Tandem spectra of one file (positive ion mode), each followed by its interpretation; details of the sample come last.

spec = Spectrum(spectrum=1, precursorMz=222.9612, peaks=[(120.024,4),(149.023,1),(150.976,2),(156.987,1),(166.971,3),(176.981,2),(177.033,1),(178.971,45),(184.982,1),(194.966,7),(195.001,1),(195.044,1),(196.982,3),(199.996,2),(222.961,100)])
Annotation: Likely inorganic or metal-containing ion. Estimated probability 0.80. Elutes at 0.9 min.

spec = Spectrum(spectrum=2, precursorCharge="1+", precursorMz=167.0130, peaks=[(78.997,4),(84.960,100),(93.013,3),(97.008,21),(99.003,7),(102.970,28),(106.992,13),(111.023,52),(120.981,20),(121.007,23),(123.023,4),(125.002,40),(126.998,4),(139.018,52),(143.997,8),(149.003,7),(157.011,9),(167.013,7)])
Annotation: Likely inorganic or metal-containing ion. A better scan would help confirm this. Estimated probability 0.78. Elutes at 0.9 min.

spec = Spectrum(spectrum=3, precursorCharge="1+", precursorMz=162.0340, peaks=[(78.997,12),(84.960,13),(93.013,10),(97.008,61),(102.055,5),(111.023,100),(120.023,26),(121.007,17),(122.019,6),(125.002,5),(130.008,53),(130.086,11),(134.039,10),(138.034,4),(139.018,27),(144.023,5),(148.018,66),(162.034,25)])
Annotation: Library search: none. No formula scored well. Losses from the precursor: CH4O to 130.008, C2H2O to 120.023. Fragments with one fitting formula: 102.055 C4H8NO2+. Elutes at 0.9 min.

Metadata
Source given for the study: environmental samples
Mass spectrometer: Q Exactive
Method: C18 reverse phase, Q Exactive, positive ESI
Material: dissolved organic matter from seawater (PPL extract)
Extract: solid phase extraction (PPL), methanol
Dataset: Lab ETNP 2017 and 2018
